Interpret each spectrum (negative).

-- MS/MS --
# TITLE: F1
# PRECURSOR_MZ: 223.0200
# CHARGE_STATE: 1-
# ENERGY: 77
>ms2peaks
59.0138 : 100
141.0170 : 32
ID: Reads as salt cluster ion (C6H9O6Na2-). Confidence 0.97. tR 6.5 min.

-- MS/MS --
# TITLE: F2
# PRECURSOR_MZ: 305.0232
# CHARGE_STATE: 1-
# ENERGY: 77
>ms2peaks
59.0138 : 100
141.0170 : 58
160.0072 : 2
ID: Reads as salt cluster ion (C8H12O8Na3-). This scan alone may not settle the call. Confidence 0.95. tR 6.5 min.

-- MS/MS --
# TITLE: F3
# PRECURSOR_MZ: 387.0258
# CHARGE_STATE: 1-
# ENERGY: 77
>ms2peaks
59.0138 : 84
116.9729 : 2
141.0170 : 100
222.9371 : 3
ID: Reads as salt cluster ion (C10H15O10Na4-). Confidence 0.85. tR 6.6 min.

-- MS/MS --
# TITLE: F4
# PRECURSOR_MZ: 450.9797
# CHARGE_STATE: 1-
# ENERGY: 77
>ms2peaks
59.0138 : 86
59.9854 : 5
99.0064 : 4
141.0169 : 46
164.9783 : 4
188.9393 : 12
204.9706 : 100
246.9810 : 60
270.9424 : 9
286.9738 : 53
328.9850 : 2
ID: Reads as inorganic or metal-containing ion. Confidence 0.80. tR 6.6 min.

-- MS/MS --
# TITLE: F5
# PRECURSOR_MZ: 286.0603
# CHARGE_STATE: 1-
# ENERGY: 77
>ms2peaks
59.0139 : 100 C2H3O2-
79.9574 : 33
80.9653 : 6 HO3S-
99.0066 : 17
141.0170 : 7
166.0180 : 70 C4H8NO4S-
176.0688 : 6
180.8033 : 6
188.9395 : 13
204.9706 : 45
251.8466 : 6
ID: Tentative composition C8H16NO8S-. Confidence 0.78. tR 6.6 min.

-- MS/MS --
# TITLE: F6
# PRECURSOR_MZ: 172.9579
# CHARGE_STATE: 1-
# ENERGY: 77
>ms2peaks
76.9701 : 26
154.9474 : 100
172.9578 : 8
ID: Reads as inorganic or metal-containing ion. This scan alone may not settle the call. Confidence 0.78. tR 6.6 min.

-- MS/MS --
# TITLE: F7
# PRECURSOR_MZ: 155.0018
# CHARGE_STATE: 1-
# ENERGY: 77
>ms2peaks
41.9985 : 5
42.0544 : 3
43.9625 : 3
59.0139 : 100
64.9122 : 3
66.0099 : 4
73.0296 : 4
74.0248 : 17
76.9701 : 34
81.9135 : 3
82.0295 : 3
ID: Candidate ion formulas, none certain: C3H7O5S- 0.75. Top candidate: [M-H]- of C3H8O5S. Under C3H7O5S-: peaks explained: 76.9701 CHO2S-, 59.0139 C2H3O2-. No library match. tR 6.6 min.

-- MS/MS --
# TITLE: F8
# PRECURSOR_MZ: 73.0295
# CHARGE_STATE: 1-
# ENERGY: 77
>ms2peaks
44.0464 : 1
44.9982 : 5 CHO2- (loss of C2H4)
48.5237 : 1
49.4509 : 1
73.0295 : 100 C3H5O2- precursor
ID: The ion is C3H5O2-. This scan alone may not settle the call. Confidence 0.98. tR 6.6 min.
Chance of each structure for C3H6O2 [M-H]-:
- propionate, CCC(=O)O: 0.09
- Hydroxyacetone, CC(=O)CO: 0.05
- Methyl acetate, COC(C)=O: 0.03
- none of these: 0.83

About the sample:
Source: Mus musculus
Instrument: Thermo orbitrap exploris 240
This injection: time: 2 h; material: differentiated brown adipocytes; genotype: control (empty vector); treatment: 13C-labelled BCAA (Leu, Ile, Val) tracer; Cell; chromatography: HILIC; ACQUITY UPLC BEH Amide (100 × 2.1mm, 1.7um)
Project: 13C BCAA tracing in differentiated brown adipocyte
